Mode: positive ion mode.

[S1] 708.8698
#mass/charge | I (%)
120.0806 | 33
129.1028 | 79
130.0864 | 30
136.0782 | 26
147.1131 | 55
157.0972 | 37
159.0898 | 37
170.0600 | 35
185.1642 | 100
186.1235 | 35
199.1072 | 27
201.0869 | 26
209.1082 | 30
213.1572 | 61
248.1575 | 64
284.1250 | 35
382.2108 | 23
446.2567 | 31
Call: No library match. Formula: undetermined. Fragments with one fitting formula: 130.0864 C6H12NO2+. Elutes at 6.0 min.

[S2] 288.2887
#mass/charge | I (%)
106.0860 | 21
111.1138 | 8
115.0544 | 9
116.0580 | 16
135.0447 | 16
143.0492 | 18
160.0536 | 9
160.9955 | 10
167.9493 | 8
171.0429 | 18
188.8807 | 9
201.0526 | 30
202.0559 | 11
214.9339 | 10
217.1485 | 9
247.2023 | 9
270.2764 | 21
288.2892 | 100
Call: Tentative composition C17H38NO2+. Elutes at 7.6 min.

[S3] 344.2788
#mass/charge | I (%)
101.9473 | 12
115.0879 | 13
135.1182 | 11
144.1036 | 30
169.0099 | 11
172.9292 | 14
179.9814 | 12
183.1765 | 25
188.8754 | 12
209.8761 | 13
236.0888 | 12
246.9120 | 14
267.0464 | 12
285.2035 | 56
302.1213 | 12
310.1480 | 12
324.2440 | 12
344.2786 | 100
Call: Tentative composition C19H38NO4+. Much of the strong signal is not assigned to this ion. Elutes at 7.6 min.

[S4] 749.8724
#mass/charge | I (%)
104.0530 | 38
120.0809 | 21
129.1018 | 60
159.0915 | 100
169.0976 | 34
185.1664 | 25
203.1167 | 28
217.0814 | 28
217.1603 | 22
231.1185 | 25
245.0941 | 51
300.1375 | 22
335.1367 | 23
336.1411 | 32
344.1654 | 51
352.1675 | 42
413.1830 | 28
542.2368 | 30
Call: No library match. Formula: undetermined. Elutes at 7.0 min.

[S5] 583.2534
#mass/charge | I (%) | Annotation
102.0697 | 12 | 
129.1013 | 14 | 
130.0655 | 18 | C9H8N+
207.1043 | 12 | C15H13N+•
209.1050 | 12 | C11H15NO3+•
223.1057 | 19 | C11H15N2O3+
225.1727 | 14 | 
227.1077 | 12 | 
257.1672 | 15 | 
297.1232 | 100 | C17H17N2O3+
298.1252 | 35 | 
299.1338 | 15 | C12H19N4O5+
327.0992 | 12 | C22H15O3+
330.1548 | 13 | 
344.2028 | 19 | 
346.2414 | 13 | C24H30N2+•
463.2766 | 14 | 
583.2520 | 73 | C33H35N4O6+ precursor
Call: Tentative composition C33H35N4O6+. Confidence 0.57. Elutes at 7.1 min.

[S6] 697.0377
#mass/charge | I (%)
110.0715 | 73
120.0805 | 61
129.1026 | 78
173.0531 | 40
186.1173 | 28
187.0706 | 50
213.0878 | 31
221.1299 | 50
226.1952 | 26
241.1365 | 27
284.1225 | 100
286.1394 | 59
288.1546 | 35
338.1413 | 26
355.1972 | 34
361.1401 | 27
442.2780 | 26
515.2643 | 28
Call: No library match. Formula: undetermined. Elutes at 6.5 min.

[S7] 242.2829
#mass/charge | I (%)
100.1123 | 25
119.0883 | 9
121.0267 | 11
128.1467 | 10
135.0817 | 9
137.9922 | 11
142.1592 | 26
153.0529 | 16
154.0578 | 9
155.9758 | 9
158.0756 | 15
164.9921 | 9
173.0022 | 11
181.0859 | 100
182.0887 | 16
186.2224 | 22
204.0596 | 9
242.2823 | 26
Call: Tentative composition C16H36N+. Much of the strong signal is not assigned to this ion. Elutes at 6.2 min.

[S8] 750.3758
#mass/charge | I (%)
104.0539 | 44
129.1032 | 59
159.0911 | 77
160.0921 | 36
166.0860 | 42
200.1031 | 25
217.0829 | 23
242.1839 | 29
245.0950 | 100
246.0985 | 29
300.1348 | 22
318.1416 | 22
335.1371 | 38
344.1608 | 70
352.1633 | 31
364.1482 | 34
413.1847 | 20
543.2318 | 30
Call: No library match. Formula: undetermined. Elutes at 6.9 min.

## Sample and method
Organism: Homo sapiens
MS platform: maXis
Preparation in this study: C18 reversed-phase LC-MS/MS, positive polarity, maXis instrument.
This injection: clinical group: inflammatory bowel disease; material: stool; method: C18 LC-MS/MS, positive mode, maXis
Project: IBD Biobank Stool Samples - C18-LC-MS/MS Positive Polarity
MassIVE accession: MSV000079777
